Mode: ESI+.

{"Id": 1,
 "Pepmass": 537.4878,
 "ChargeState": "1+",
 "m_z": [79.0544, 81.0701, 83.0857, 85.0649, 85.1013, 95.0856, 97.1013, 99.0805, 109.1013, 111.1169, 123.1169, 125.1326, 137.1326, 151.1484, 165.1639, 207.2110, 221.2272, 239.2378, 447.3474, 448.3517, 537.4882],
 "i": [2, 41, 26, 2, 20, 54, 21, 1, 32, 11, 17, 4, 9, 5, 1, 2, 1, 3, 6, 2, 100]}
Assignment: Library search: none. Formula candidates: C34H65O4+ (94% of fragment height). Fragments with one fitting formula: 109.1013 C8H13+, 97.1013 C7H13+, 95.0856 C7H11+, 83.0857 C6H11+, 81.0701 C6H9+. RT 5.4 min.

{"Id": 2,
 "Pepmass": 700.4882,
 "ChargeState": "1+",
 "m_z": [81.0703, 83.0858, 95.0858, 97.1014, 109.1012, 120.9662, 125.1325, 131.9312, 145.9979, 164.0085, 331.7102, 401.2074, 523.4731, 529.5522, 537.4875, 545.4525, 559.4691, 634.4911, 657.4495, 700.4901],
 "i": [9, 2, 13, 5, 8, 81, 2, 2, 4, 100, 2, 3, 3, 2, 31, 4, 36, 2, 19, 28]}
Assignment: C36H72NNaO8P+; most likely C36H72NO8P as [M+Na]+. No structure assigned. Class: Glycerophospholipids. RT 5.3 min.
Structure candidates for C36H72NO8P [M+Na]+, most likely first: CCCCCCCCCCCCCCC(=O)OCC(COP(=O)(O)OCCNC)OC(=O)CCCCCCCCCCCCCC (0.30); CCCCCCCCCCCCCCC(=O)OCC(COP(=O)(O)OCCCN)OC(=O)CCCCCCCCCCCCCC (0.04); not listed (0.66)

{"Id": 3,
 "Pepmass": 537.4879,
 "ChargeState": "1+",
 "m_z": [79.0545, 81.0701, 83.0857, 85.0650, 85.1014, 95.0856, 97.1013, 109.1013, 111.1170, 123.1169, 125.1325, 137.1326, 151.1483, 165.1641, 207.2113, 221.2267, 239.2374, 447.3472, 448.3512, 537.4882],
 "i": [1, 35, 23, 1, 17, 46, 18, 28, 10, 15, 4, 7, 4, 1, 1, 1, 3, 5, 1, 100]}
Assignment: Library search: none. Formula candidates: C34H65O4+ (94% of fragment height). Fragments with one fitting formula: 109.1013 C8H13+, 97.1013 C7H13+, 95.0856 C7H11+, 83.0857 C6H11+, 81.0701 C6H9+. RT 5.5 min.

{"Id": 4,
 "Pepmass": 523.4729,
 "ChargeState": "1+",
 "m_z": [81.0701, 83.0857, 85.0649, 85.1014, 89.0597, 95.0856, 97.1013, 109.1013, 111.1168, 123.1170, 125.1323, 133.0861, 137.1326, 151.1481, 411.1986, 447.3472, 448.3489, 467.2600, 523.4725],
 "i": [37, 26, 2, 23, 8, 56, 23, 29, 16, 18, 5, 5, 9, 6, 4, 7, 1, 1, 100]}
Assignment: Best ion formula, uncertain: C33H63O4+. RT 5.7 min.

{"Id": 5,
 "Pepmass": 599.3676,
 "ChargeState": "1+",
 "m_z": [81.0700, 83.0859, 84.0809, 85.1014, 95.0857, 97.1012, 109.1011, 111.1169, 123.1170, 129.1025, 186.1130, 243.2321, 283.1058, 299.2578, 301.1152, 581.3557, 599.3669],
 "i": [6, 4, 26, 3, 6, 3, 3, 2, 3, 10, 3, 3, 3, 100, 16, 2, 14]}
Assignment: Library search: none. Formula candidates: C34H51N2O7+ (97% of fragment height). Fragments with one fitting formula: 129.1025 C6H13N2O+, 95.0857 C7H11+, 84.0809 C5H10N+, 81.0700 C6H9+. Often a marker: 84.0809 (lysine or pipecolate immonium); isomers are possible. RT 5.6 min.

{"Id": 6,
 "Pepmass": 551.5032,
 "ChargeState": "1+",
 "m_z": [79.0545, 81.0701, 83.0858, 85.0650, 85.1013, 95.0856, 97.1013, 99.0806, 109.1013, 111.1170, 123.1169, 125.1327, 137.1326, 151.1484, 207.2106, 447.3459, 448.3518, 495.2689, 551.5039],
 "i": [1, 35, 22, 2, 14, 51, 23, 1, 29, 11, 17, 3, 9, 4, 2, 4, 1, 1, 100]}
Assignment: Best ion formula, uncertain: C35H67O4+. Class: Glycerolipids. RT 5.6 min.

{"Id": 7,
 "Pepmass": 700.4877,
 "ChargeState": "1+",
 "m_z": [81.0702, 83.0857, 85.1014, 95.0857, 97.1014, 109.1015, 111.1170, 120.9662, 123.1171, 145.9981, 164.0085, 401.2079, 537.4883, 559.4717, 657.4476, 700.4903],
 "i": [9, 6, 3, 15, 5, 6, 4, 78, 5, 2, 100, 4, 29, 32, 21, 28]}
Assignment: C36H72NNaO8P+; most likely C36H72NO8P as [M+Na]+. No structure assigned. Class: Glycerophospholipids. RT 5.5 min.
Structure candidates for C36H72NO8P [M+Na]+, most likely first: CCCCCCCCCCCCCCC(=O)OCC(COP(=O)(O)OCCNC)OC(=O)CCCCCCCCCCCCCC (0.30); CCCCCCCCCCCCCCC(=O)OCC(COP(=O)(O)OCCCN)OC(=O)CCCCCCCCCCCCCC (0.04); not listed (0.66)

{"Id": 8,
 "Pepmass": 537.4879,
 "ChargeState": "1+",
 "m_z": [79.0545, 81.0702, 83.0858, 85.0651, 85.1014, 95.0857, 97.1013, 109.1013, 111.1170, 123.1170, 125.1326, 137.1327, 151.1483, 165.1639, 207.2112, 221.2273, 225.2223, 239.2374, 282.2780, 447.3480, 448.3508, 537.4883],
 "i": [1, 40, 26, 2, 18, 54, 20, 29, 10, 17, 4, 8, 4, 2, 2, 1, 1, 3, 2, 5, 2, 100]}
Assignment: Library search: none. Formula candidates: C34H65O4+ (92% of fragment height). Fragments with one fitting formula: 109.1013 C8H13+, 97.1013 C7H13+, 95.0857 C7H11+, 83.0858 C6H11+, 81.0702 C6H9+. RT 5.6 min.

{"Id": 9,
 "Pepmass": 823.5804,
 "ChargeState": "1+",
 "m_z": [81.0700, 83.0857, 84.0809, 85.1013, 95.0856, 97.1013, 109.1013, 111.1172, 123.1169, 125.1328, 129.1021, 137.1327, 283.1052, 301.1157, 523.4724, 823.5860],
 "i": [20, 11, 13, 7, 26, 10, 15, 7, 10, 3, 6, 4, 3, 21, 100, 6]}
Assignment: [M+H]+ of C42H83N2O11P; a weak lead is CCCCCCCCCCCCCCC(=O)OCC(COP(=O)(O)OCC(O)COC(=O)C(N)CCCCN)OC(=O)CCCCCCCCCCCCCC or something close to it. Class: Glycerophospholipids. RT 5.4 min.
Structure candidates for C42H83N2O11P [M+H]+, most likely first: CCCCCCCCCCCCCCC(=O)OCC(COP(=O)(O)OCC(O)COC(=O)C(N)CCCCN)OC(=O)CCCCCCCCCCCCCC (0.32); CC(C)CCCCCCCCCCCC(=O)OCC(COP(=O)(O)OCC(O)COC(=O)C(N)CCCCN)OC(=O)CCCCCCCCCCCC(C)C (in silico) (0.06); not listed (0.62)

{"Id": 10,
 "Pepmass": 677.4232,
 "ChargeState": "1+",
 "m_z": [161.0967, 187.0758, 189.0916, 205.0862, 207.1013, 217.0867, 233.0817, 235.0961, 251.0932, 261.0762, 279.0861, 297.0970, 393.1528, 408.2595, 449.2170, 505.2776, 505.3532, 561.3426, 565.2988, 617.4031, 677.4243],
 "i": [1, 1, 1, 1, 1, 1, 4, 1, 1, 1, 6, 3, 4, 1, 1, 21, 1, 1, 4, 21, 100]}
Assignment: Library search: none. Formula candidates: C36H62NaO10+ (95% of fragment height); C38H61O10+ (95% of fragment height); C33H61N2O12+ (97% of fragment height). Precursor loses C2H4O2 to 617.4031. RT 5.8 min.

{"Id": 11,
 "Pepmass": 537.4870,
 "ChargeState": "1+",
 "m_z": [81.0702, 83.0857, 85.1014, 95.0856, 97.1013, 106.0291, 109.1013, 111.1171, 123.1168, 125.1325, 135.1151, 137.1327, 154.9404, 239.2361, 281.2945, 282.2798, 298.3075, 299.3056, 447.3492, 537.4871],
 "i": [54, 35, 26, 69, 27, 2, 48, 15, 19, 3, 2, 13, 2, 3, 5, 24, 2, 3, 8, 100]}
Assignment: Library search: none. Formula candidates: C34H65O4+ (75% of fragment height). Top candidate: [M+H]+ of C34H64O4. Fragments with one fitting formula: 109.1013 C8H13+, 97.1013 C7H13+, 95.0856 C7H11+, 83.0857 C6H11+, 81.0702 C6H9+. RT 5.7 min.

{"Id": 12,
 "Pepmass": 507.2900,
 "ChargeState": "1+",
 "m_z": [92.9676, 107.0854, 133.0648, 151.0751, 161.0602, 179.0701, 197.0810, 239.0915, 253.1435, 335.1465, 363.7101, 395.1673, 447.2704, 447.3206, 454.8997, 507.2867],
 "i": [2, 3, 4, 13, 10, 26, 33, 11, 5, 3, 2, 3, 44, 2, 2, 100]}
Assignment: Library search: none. Formula candidates: C27H43N2O5S+ (82% of fragment height). Precursor loses C2H4O2 to 447.2704. Fragments with one fitting formula: 107.0854 C8H11+. RT 5.7 min.

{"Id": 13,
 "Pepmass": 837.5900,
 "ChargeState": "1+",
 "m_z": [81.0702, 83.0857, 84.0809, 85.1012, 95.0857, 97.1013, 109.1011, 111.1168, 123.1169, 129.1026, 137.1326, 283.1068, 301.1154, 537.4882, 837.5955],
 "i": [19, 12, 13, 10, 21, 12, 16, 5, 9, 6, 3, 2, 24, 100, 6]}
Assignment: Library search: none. No formula scored well. Fragments with one fitting formula: 109.1011 C8H13+, 97.1013 C7H13+, 95.0857 C7H11+, 84.0809 C5H10N+, 81.0702 C6H9+. RT 5.4 min.

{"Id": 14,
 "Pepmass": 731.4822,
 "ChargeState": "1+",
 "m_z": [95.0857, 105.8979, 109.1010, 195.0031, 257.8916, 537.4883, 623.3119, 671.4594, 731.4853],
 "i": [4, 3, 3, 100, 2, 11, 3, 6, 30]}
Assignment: C37H73NaO10P+; most likely C37H73O10P as [M+Na]+. No structure assigned. Class: Glycerophospholipids. A better scan would help confirm this. RT 5.9 min.

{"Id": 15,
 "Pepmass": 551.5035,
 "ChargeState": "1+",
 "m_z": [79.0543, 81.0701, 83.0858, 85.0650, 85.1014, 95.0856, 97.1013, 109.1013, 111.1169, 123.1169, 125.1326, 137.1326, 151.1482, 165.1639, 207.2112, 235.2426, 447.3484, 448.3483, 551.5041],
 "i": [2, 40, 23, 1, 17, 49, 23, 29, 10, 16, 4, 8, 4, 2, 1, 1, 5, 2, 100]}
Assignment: Best ion formula, uncertain: C35H67O4+. Class: Glycerolipids. RT 5.5 min.

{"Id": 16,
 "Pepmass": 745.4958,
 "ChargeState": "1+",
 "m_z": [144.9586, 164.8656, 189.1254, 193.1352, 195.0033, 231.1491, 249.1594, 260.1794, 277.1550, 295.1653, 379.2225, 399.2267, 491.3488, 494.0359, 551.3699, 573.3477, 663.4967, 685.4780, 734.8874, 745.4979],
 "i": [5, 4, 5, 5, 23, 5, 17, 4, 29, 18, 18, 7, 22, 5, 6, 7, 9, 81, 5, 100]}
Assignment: Best ion formula, uncertain: C40H70N2NaO9+. A better scan would help confirm this. RT 5.9 min.

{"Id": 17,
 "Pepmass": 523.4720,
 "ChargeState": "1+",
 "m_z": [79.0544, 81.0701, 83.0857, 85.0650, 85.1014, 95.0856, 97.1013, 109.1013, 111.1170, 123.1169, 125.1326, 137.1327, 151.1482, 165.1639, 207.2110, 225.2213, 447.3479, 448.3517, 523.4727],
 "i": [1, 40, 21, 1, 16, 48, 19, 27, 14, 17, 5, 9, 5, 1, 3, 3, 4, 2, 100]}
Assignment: Best ion formula, uncertain: C33H63O4+. RT 5.5 min.

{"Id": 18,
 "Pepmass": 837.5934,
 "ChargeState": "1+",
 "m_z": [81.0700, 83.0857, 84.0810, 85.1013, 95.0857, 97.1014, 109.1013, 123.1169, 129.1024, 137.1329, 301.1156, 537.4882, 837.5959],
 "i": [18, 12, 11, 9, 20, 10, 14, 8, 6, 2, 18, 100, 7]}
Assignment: C43H86N2O11P+; most likely C43H85N2O11P as [M+H]+. No structure assigned. Class: Glycerophospholipids. RT 5.3 min.
Structure candidates for C43H85N2O11P [M+H]+, most likely first: CCCCCCCCCCCCCCCC(=O)OC(COC(=O)CCCCCCCCCCCCCC)COP(=O)(O)OCC(O)COC(=O)C(N)CCCCN (0.17); CCCCCCCCCCCCCCCC(=O)OCC(COP(=O)(O)OCC(O)COC(=O)C(N)CCCCN)OC(=O)CCCCCCCCCCCCCC (in silico) (0.06); not listed (0.77)

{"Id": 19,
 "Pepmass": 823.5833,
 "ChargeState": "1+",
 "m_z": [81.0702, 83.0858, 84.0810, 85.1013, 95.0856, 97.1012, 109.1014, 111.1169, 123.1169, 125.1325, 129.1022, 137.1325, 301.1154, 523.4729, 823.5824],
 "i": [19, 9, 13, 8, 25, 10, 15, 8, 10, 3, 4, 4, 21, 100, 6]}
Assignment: [M+H]+ of C42H83N2O11P; a weak lead is CCCCCCCCCCCCCCC(=O)OCC(COP(=O)(O)OCC(O)COC(=O)C(N)CCCCN)OC(=O)CCCCCCCCCCCCCC or something close to it. Class: Glycerophospholipids. RT 5.4 min.
Structure candidates for C42H83N2O11P [M+H]+, most likely first: CCCCCCCCCCCCCCC(=O)OCC(COP(=O)(O)OCC(O)COC(=O)C(N)CCCCN)OC(=O)CCCCCCCCCCCCCC (0.32); CC(C)CCCCCCCCCCCC(=O)OCC(COP(=O)(O)OCC(O)COC(=O)C(N)CCCCN)OC(=O)CCCCCCCCCCCC(C)C (in silico) (0.06); not listed (0.62)

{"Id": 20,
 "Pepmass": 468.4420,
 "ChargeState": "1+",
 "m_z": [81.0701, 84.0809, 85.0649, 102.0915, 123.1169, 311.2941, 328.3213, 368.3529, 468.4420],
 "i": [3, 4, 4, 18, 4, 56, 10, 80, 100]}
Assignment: [M+H]+ of C29H57NO3; probably CCCCCCCCCCCCCCCCCC(=O)OCCN1C(C)(C)CC(O)CC1(C)C or a near isomer. Class: Fatty Acyls. RT 5.9 min.
Structure candidates for C29H57NO3 [M+H]+, most likely first: CCCCCCCCCCCCCCCCCC(=O)OCCN1C(C)(C)CC(O)CC1(C)C (0.71); not listed (0.29)

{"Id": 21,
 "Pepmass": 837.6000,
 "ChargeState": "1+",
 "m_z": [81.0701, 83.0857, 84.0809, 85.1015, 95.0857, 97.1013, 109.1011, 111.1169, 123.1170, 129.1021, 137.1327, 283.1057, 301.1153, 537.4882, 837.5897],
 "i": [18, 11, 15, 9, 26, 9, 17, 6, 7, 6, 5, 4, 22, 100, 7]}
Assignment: C43H86N2O11P+; most likely C43H85N2O11P as [M+H]+. No structure assigned. Class: Glycerophospholipids. RT 5.4 min.
Structure candidates for C43H85N2O11P [M+H]+, most likely first: CCCCCCCCCCCCCCCC(=O)OC(COC(=O)CCCCCCCCCCCCCC)COP(=O)(O)OCC(O)COC(=O)C(N)CCCCN (0.17); CCCCCCCCCCCCCCCC(=O)OCC(COP(=O)(O)OCC(O)COC(=O)C(N)CCCCN)OC(=O)CCCCCCCCCCCCCC (in silico) (0.06); not listed (0.77)

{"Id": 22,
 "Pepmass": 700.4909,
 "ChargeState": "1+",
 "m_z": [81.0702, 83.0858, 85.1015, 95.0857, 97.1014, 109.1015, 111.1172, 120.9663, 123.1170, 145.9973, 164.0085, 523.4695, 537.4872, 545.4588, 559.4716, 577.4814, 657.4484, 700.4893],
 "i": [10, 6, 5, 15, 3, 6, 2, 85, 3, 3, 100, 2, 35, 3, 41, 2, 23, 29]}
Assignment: C36H72NNaO8P+; most likely C36H72NO8P as [M+Na]+. No structure assigned. Class: Glycerophospholipids. RT 5.4 min.
Structure candidates for C36H72NO8P [M+Na]+, most likely first: CCCCCCCCCCCCCCC(=O)OCC(COP(=O)(O)OCCNC)OC(=O)CCCCCCCCCCCCCC (0.30); CCCCCCCCCCCCCCC(=O)OCC(COP(=O)(O)OCCCN)OC(=O)CCCCCCCCCCCCCC (0.04); not listed (0.66)

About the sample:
Mass spectrometer: Q Exactive
Run type: blank
Project: Bacilus subtilis fungus interaction II
